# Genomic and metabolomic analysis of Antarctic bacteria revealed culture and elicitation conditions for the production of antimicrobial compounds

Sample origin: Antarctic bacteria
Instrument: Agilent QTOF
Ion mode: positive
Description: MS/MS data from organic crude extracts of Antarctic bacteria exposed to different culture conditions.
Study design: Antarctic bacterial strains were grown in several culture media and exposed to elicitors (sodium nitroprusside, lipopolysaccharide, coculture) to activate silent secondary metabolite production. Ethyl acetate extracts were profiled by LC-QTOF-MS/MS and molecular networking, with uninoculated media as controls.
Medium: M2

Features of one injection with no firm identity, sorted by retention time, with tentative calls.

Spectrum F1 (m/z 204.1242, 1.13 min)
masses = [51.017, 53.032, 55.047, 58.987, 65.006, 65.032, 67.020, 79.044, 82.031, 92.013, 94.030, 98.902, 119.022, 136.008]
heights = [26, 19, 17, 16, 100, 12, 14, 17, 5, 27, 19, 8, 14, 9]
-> Best ion formula, uncertain: C10H14N5+. A better scan would help confirm this. Much of the strong signal is not assigned to this ion.

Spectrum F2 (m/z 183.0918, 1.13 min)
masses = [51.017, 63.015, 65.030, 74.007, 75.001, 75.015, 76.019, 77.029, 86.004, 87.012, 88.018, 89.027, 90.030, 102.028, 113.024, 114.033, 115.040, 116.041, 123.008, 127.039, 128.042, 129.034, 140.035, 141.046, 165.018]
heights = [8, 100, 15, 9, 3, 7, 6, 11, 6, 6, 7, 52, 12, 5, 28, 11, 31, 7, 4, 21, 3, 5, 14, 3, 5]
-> Best ion formula, uncertain: C12H11N2+. A better scan would help confirm this. Much of the strong signal is not assigned to this ion.

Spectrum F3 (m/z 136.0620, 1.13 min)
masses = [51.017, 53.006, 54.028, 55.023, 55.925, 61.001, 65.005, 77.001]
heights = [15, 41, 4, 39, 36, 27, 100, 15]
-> Best ion formula, uncertain: C5H6N5+. Much of the strong signal is not assigned to this ion.

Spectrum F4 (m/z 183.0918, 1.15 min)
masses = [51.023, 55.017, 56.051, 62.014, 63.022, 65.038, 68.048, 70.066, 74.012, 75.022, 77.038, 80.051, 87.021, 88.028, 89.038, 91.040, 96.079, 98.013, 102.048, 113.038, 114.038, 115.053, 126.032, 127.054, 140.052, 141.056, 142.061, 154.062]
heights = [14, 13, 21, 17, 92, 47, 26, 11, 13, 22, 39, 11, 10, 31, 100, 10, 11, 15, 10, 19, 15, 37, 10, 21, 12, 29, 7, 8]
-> [M+H]+ of C12H10N2; best candidate, uncertain: Harman, Cc1nccc2c1[nH]c1ccccc12.
Chance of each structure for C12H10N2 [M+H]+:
- Harman, Cc1nccc2c1[nH]c1ccccc12: 0.51
- Marinoquinoline A, Cc1nc2ccccc2c2cc[nH]c12: 0.03
- not listed: 0.46
Peak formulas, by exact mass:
- 127.054 C10H7+ (C2H4N2 lost)
- 115.053 C9H7+ (C3H4N2 lost)
- 113.038 C9H5+ (C3H6N2 lost)
- 89.038 C7H5+ (C5H6N2 lost)
- 80.051 C5H6N+ (C7H5N lost)
- 77.038 C6H5+ (C6H6N2 lost)
- 68.048 C4H6N+ (C8H5N lost)
- 65.038 C5H5+ (C7H6N2 lost)
- 63.022 C5H3+ (C7H8N2 lost)
- 56.051 C3H6N+ (C9H5N lost)
- 51.023 C4H3+ (C8H8N2 lost)

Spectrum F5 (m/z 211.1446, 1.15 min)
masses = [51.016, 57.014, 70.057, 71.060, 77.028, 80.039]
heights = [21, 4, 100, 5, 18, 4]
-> Best ion formula, uncertain: C11H19N2O2+. A better scan would help confirm this. Much of the strong signal is not assigned to this ion.

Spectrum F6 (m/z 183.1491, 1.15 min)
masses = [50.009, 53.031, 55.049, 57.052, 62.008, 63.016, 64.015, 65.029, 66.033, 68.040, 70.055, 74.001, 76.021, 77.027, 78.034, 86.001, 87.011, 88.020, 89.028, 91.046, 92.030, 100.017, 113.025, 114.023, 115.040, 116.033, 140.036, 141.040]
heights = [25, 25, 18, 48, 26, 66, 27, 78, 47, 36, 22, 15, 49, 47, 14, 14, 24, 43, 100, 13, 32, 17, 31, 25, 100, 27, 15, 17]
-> Best ion formula, uncertain: C10H19N2O+. A better scan would help confirm this. Much of the strong signal is not assigned to this ion.

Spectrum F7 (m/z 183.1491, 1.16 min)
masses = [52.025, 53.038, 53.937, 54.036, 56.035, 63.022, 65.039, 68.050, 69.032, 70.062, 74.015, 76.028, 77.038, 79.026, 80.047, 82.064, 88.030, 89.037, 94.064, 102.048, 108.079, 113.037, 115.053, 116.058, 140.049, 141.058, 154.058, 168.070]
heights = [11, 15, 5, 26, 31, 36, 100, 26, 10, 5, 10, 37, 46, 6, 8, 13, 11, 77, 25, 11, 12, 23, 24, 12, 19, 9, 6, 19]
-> Ion C10H19N2O+, likely [M+H]+ of C10H18N2O; structure open. A better scan would help confirm this.
Peak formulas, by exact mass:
- 94.064 C6H8N+ (C4H11NO lost)
- 89.037 C7H5+ (C3H14N2O lost)
- 82.064 C5H8N+ (C5H11NO lost)
- 77.038 C6H5+ (C4H14N2O lost)
- 69.032 C4H5O+ (C6H14N2 lost)
- 68.050 C4H6N+ (C6H13NO lost)
- 65.039 C5H5+ (C5H14N2O lost)
- 63.022 C5H3+ (C5H16N2O lost)
- 53.038 C4H5+ (C6H14N2O lost)

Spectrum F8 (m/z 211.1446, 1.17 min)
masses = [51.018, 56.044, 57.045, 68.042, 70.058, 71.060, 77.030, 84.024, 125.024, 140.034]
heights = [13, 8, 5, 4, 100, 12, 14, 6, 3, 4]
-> Ion formula C11H19N2O2+; adduct and structure open. A better scan would help confirm this. Much of the strong signal is not assigned to this ion.

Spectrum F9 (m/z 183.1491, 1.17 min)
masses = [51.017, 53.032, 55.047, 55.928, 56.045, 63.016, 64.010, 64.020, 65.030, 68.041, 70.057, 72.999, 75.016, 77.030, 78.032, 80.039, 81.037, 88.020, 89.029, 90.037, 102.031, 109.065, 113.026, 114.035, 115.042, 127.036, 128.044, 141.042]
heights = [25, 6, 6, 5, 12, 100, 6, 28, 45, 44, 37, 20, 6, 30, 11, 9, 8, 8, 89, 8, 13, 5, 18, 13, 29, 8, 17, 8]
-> Best ion formula, uncertain: C10H19N2O+. A better scan would help confirm this. Much of the strong signal is not assigned to this ion.

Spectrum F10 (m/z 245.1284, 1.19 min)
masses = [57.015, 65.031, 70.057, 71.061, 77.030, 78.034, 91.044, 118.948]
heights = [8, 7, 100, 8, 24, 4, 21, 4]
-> Best ion formula, uncertain: C14H17N2O2+. A better scan would help confirm this. Much of the strong signal is not assigned to this ion.

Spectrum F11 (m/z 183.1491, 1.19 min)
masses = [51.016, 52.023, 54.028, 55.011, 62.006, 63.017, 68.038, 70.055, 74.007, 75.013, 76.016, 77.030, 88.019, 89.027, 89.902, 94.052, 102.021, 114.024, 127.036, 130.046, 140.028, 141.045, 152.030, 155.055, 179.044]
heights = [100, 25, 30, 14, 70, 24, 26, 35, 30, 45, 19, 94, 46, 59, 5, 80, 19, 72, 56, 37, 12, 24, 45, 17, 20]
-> Best ion formula, uncertain: C10H19N2O+. A better scan would help confirm this. Much of the strong signal is not assigned to this ion.

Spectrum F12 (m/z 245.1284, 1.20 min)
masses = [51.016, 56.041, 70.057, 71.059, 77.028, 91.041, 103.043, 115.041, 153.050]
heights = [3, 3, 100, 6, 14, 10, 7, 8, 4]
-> Best ion formula, uncertain: C14H17N2O2+. A better scan would help confirm this. Much of the strong signal is not assigned to this ion.

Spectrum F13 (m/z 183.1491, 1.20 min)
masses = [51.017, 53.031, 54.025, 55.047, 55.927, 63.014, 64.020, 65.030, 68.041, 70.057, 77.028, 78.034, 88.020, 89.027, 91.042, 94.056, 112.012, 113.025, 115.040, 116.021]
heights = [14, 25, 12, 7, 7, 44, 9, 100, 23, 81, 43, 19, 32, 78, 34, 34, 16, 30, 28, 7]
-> Best ion formula, uncertain: C10H19N2O+. A better scan would help confirm this. Much of the strong signal is not assigned to this ion.

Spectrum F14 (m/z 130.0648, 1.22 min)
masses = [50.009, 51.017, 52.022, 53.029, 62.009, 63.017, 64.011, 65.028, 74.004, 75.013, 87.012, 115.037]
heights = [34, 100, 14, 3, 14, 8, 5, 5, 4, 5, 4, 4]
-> Best ion formula, uncertain: C9H8N+. Much of the strong signal is not assigned to this ion.

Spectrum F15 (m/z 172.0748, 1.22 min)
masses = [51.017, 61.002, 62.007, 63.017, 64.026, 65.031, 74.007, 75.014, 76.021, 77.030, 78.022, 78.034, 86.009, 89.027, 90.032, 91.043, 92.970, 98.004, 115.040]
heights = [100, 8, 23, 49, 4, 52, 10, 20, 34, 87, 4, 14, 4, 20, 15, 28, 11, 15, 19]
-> Ion formula C11H10NO+; adduct and structure open. A better scan would help confirm this. Much of the strong signal is not assigned to this ion.

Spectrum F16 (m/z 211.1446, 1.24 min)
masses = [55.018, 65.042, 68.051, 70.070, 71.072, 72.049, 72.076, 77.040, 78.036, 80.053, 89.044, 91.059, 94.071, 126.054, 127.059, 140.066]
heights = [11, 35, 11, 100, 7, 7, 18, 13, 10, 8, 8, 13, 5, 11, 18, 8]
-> Ion formula C11H19N2O2+; adduct and structure open. A better scan would help confirm this. Much of the strong signal is not assigned to this ion.

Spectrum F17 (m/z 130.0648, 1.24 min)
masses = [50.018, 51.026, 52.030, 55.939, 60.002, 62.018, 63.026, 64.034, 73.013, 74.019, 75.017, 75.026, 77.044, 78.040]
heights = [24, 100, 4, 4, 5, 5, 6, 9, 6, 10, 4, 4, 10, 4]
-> Ion formula C9H8N+; adduct and structure open. Much of the strong signal is not assigned to this ion.

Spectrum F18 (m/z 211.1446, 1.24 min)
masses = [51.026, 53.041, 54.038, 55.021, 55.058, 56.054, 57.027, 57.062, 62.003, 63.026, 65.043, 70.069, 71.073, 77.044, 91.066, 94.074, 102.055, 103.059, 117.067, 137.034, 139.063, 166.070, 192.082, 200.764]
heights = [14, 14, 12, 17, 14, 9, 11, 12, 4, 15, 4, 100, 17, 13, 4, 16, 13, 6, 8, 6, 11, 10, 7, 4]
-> Ion formula C11H19N2O2+; adduct and structure open. A better scan would help confirm this. Much of the strong signal is not assigned to this ion.

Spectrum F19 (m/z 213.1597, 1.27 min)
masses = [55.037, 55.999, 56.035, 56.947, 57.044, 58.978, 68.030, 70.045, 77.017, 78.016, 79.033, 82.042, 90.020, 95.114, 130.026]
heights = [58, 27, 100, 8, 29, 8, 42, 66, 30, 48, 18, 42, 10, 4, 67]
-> Best ion formula, uncertain: C11H21N2O2+. A better scan would help confirm this. Much of the strong signal is not assigned to this ion.
